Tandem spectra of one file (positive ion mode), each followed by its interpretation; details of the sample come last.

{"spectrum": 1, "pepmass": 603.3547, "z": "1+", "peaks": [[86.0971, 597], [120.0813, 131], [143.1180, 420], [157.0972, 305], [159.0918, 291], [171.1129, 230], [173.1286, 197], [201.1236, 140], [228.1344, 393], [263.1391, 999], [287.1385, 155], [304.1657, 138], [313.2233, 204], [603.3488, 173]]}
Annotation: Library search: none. No confident formula. Low-mass fragments fit 159.0918 C10H11N2+, 120.0813 C8H10N+, 86.0971 C5H12N+. tR 317 s.

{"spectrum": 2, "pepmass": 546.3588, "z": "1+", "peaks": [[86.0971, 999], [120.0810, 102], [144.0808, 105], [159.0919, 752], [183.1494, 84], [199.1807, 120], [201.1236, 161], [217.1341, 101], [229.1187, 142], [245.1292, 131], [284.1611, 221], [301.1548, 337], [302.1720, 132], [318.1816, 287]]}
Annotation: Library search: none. No confident formula. Low-mass fragments fit 159.0919 C10H11N2+, 144.0808 C10H10N+, 120.0810 C8H10N+, 86.0971 C5H12N+. tR 318 s.

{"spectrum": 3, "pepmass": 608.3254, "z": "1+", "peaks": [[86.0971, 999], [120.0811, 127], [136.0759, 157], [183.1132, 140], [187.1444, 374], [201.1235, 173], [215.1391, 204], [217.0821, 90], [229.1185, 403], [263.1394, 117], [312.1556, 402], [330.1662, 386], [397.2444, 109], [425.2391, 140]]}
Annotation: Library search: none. No confident formula. Low-mass fragments fit 136.0759 C8H10NO+, 120.0811 C8H10N+, 86.0971 C5H12N+. tR 323 s.

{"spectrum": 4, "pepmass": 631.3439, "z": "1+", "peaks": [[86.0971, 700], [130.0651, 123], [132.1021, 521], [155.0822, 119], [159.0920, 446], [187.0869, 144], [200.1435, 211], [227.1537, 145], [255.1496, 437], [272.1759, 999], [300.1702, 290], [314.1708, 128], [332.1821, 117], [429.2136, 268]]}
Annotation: Likely formula C31H46N6O8 ([M+H]+, ion C31H47N6O8+). Likely class: Polypeptides. tR 324 s.
Peak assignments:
  86.0971 C5H12N+
  130.0651 C9H8N+
  132.1021 C6H14NO2+
  155.0822 C7H11N2O2+
  159.0920 C10H11N2+
  187.0869 C11H11N2O+
  200.1435 C14H18N+
  255.1496 C16H19N2O+
  272.1759 C16H22N3O+
  332.1821 C14H26N3O6+
  429.2136 C22H29N4O5+

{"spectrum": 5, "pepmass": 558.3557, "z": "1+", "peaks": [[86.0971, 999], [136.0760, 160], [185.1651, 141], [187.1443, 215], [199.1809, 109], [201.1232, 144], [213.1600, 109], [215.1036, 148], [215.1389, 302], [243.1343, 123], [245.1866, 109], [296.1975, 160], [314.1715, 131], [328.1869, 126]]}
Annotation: Ion formula probably C27H54NNaO7P+. The call may need more than this one scan. tR 326 s.

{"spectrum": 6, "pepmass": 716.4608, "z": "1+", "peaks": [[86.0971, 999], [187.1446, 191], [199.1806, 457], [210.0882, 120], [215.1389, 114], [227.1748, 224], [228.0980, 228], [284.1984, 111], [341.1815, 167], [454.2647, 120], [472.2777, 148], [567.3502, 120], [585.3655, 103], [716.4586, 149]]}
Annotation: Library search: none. No confident formula. Low-mass fragments fit 86.0971 C5H12N+. tR 327 s.

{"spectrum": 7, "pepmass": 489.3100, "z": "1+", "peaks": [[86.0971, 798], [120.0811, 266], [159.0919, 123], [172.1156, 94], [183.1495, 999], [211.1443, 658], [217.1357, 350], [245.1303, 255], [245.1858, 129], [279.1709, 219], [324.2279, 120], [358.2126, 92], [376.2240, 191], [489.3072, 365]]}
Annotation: Likely formula C26H40N4O5 ([M+H]+, ion C26H41N4O5+). A better scan would help confirm this. tR 330 s.
Peak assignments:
  86.0971 C5H12N+
  120.0811 C8H10N+
  159.0919 C10H11N2+
  183.1495 C10H19N2O+
  211.1443 C11H19N2O2+
  245.1303 C14H17N2O2+
  245.1858 C12H25N2O3+
  279.1709 C15H23N2O3+
  324.2279 C17H30N3O3+
  358.2126 C20H28N3O3+
  376.2240 C20H30N3O4+
  489.3072 C26H41N4O5+ (precursor)

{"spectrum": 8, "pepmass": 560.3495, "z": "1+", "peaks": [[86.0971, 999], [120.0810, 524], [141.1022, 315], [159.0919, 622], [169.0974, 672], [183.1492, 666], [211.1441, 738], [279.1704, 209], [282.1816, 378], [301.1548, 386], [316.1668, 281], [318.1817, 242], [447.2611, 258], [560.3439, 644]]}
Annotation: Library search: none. No confident formula. Low-mass fragments fit 159.0919 C10H11N2+, 120.0810 C8H10N+, 86.0971 C5H12N+. tR 331 s.

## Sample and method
Species: Escherichia coli
Instrument: Q Exactive
This injection: method: with iron addition; material: culture extract; treatment: domoic acid; strain: Nissle
Dataset: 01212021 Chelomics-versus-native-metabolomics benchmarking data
